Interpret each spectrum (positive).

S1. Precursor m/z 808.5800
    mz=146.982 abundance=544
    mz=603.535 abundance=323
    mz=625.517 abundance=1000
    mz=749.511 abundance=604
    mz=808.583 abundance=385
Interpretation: Tentative composition C44H84NNaO8P+. Likely class: Glycerophospholipids. Estimated probability 0.64. tR 20.9 min.
Fragment ions: 808.583 C44H84NNaO8P+ precursor; 749.511 C41H75NaO8P+ loss of C3H9N; 146.982 C2H5NaO4P+

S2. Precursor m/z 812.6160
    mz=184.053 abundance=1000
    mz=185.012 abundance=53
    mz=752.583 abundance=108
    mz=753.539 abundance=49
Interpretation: Tentative composition C46H87NO8P+. Another ion of the same compound would help confirm this. Estimated probability 0.54. tR 21.1 min.
Fragment ions: 753.539 C43H78O8P+ loss of C3H9N

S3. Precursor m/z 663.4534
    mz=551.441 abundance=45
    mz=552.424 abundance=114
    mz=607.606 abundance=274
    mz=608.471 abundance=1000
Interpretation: The ion is C42H64O4P+. This scan alone may not settle the call. Much of the strong signal is not assigned to this ion. tR 21.1 min.

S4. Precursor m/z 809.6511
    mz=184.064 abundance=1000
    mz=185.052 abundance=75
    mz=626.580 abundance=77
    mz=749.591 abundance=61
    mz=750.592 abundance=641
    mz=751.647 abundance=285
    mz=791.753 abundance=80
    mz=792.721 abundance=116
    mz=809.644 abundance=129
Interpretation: Tentatively the lipid SM 42:4;O2 (C47H89N2O6P, [M+H]+). This scan alone may not settle the call. Estimated probability 0.68. tR 21.1 min.
Fragment ions: 809.644 C47H90N2O6P+ precursor; 751.647 C45H88N2O4P+ loss of C2H2O2; 750.592 C45H83O6P+•

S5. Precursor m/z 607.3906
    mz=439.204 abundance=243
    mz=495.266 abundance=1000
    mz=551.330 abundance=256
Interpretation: Ion C38H56O4P+, likely [M+H]+ of C38H55O4P; structure open. Estimated probability 0.88. tR 21.2 min.
Fragment ions: 551.330 C34H48O4P+ loss of C4H8; 495.266 C30H40O4P+ loss of C8H16; 439.204 C26H32O4P+ loss of C12H24
Structure candidates for C38H55O4P [M+H]+, most likely first: CC(C)(C)c1ccc(OP(=O)(Oc2ccc(C(C)(C)C)cc2C(C)(C)C)Oc2ccc(C(C)(C)C)cc2C(C)(C)C)cc1 (in silico), p=0.16; (2-tert-butylphenyl) bis(2,4-ditert-butylphenyl) phosphate, CC(C)(C)c1ccc(OP(=O)(Oc2ccccc2C(C)(C)C)Oc2ccc(C(C)(C)C)cc2C(C)(C)C)c(C(C)(C)C)c1, p=0.04; not listed, p=0.80

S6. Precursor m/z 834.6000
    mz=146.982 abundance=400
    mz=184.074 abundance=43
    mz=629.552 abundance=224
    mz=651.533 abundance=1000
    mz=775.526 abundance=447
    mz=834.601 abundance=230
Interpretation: Tentative composition C46H86NNaO8P+. Likely class: Glycerophospholipids. Estimated probability 0.59. tR 21.5 min.
Fragment ions: 834.601 C46H86NNaO8P+ precursor; 775.526 C43H77NaO8P+ loss of C3H9N; 629.552 C41H73O4+; 146.982 C2H5NaO4P+

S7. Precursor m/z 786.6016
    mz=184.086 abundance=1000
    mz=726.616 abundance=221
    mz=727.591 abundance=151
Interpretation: Tentative composition C44H85NO8P+. This scan alone may not settle the call. Estimated probability 0.79. tR 21.6 min.

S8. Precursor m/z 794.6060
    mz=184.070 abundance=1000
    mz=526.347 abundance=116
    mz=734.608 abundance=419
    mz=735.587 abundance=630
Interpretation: Tentative composition C46H85NO7P+. This scan alone may not settle the call. tR 21.6 min.

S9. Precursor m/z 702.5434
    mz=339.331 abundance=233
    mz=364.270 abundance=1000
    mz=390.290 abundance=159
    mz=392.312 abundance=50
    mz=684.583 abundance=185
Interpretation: The ion is C39H77NO7P+. This scan alone may not settle the call. tR 21.8 min.

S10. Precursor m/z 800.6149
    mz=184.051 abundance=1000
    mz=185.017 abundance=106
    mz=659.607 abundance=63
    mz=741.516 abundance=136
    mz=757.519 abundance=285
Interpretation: Tentative composition C45H87NO8P+. This scan alone may not settle the call. tR 21.8 min.

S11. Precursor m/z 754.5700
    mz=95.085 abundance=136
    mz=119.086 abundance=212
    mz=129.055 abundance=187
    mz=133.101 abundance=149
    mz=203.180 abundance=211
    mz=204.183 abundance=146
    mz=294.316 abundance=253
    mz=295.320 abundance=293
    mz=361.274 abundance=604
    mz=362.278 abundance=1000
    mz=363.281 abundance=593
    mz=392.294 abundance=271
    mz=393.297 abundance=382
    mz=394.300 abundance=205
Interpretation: Small ions: 133.101 C10H13+, 129.055 C6H9O3+, 119.086 C9H11+, 95.085 C7H11+. tR 21.9 min.

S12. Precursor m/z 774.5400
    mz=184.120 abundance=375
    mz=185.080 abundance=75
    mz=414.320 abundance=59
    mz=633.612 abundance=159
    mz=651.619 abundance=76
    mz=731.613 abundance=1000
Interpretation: Tentative composition C45H77NO7P+. This scan alone may not settle the call. Much of the strong signal is not assigned to this ion. tR 21.9 min.

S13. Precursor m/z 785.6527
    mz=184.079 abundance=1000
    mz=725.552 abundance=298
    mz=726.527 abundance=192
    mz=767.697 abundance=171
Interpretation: The ion is C45H90N2O6P+. This scan alone may not settle the call. Much of the strong signal is not assigned to this ion. tR 21.9 min.

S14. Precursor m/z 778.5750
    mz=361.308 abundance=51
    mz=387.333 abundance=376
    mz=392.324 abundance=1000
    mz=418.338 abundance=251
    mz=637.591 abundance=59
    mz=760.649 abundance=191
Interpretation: Tentative composition C45H81NO7P+. This scan alone may not settle the call. tR 21.9 min.

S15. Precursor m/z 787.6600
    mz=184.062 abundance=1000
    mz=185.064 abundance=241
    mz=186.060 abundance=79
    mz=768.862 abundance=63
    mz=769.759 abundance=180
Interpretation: Tentatively the lipid SM 40:2;O2 (C45H89N2O6P, [M+H]+). What was isolated is the M+2 isotope of that ion. Estimated probability 0.61. tR 22.0 min.

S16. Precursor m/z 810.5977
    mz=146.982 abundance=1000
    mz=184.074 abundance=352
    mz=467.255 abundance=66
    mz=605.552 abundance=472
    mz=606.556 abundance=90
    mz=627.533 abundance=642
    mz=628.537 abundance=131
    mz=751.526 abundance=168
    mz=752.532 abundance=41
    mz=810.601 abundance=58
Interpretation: The ion is C44H86NNaO8P+. This scan alone may not settle the call. Estimated probability 0.92. tR 22.1 min.
Fragment ions: 810.601 C44H86NNaO8P+ precursor; 751.526 C41H77NaO8P+ loss of C3H9N; 605.552 C39H73O4+; 467.255 C23H41NaO6P+; 146.982 C2H5NaO4P+

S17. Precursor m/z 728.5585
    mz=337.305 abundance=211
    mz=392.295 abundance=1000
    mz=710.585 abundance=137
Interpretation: Tentative composition C41H79NO7P+. This scan alone may not settle the call. Estimated probability 0.80. tR 22.1 min.
Fragment ions: 392.295 C27H38NO+

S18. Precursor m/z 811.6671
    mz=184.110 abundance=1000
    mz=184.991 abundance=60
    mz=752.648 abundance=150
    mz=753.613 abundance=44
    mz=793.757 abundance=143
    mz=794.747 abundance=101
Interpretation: Likely the lipid SM 42:3;O2 (C47H91N2O6P, [M+H]+). This scan alone may not settle the call. Estimated probability 0.74. tR 22.1 min.
Fragment ions: 753.613 C45H86O6P+ loss of C2H6N2; 184.110 C6H19NO3P+

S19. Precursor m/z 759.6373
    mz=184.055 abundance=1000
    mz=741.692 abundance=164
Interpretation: Tentative composition C43H88N2O6P+. This scan alone may not settle the call. Much of the strong signal is not assigned to this ion. tR 22.3 min.

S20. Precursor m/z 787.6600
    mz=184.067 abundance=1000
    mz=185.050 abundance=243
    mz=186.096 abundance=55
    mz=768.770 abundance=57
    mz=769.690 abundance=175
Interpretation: Tentative composition C45H90N2O6P+. What was isolated is the M+2 isotope of that ion. tR 22.3 min.

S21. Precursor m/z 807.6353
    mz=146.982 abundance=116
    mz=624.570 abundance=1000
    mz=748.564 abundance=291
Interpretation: Tentatively the lipid SM 40:2;O2 (C45H89N2O6P, [M+Na]+). Estimated probability 0.51. tR 22.4 min.
Fragment ions: 748.564 C42H80NNaO6P+ loss of C3H9N; 146.982 C2H5NaO4P+

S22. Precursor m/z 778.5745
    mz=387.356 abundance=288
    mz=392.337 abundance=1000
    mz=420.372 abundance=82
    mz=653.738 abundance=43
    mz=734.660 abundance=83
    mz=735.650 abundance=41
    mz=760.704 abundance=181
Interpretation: Tentative composition C45H81NO7P+. This scan alone may not settle the call. tR 22.4 min.

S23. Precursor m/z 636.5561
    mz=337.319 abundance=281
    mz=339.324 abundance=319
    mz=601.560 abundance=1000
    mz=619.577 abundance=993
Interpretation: Tentative composition C39H74NO5+. This scan alone may not settle the call. Much of the strong signal is not assigned to this ion. tR 22.5 min.

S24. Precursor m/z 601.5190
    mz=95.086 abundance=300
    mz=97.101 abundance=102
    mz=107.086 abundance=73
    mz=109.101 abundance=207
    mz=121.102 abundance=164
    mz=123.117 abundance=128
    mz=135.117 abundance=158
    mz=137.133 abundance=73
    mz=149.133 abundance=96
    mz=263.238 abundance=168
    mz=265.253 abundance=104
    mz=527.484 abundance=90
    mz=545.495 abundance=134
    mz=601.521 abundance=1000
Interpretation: Tentative composition C39H69O4+. Estimated probability 0.85. tR 22.5 min.
Fragment ions: 601.521 C39H69O4+ precursor; 545.495 C36H65O3+ loss of C3H4O; 527.484 C36H63O2+ loss of C3H6O2; 265.253 C18H33O+; 263.238 C18H31O+; 149.133 C11H17+; 137.133 C10H17+; 135.117 C10H15+; 123.117 C9H15+; 121.102 C9H13+; 109.101 C8H13+; 107.086 C8H11+; 97.101 C7H13+; 95.086 C7H11+

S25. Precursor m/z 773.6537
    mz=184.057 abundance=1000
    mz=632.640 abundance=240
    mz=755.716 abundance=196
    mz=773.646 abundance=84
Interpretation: Tentative composition C44H90N2O6P+. This scan alone may not settle the call. Much of the strong signal is not assigned to this ion. tR 22.5 min.

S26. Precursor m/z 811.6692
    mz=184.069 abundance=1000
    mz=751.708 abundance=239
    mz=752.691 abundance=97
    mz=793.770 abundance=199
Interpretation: The ion is C47H92N2O6P+. This scan alone may not settle the call. tR 22.5 min.

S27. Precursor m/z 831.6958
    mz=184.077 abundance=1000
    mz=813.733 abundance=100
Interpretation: Ion C47H96N2O7P+, likely [M+H]+ of C47H95N2O7P; structure open. Estimated probability 0.80. tR 22.6 min.
Fragment ions: 184.077 C12H10NO+

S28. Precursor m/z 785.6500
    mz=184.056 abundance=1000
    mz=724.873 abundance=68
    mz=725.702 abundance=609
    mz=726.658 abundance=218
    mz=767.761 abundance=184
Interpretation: The ion is C45H90N2O6P+. This scan alone may not settle the call. Much of the strong signal is not assigned to this ion. tR 22.6 min.

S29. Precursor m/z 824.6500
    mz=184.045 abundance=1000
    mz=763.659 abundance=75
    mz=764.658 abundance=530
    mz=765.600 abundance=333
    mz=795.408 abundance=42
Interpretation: Tentative composition C48H91NO7P+. This scan alone may not settle the call. tR 22.6 min.

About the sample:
Sample origin: Homo sapiens
Instrument: LTQ Velos ETD
Preparation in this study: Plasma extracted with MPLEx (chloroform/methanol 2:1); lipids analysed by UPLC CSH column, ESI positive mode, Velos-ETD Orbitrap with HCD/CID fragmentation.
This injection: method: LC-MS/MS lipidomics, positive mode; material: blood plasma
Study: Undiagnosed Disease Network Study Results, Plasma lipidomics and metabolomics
